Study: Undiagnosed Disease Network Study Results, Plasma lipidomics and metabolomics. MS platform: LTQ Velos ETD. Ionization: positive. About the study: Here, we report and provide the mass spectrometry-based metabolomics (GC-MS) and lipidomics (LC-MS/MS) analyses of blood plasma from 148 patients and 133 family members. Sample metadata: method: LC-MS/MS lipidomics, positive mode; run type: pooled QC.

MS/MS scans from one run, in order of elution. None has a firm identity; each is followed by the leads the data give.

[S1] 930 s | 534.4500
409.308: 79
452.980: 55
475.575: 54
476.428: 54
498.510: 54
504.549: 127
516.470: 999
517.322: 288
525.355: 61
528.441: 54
Ion formula probably C33H60NO4+. This scan alone may not settle the call. Some main peaks are unassigned, so the spectrum may be mixed.

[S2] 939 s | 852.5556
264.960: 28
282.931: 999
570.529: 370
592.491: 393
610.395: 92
Ion formula probably C43H83NO13P+. This ion alone may not settle the call. Some main peaks are unassigned, so the spectrum may be mixed.

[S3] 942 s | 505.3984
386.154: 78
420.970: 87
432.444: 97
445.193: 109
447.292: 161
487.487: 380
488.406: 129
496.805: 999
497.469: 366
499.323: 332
Ion formula probably C30H53N2O4+. This scan alone may not settle the call. Some main peaks are unassigned, so the spectrum may be mixed.
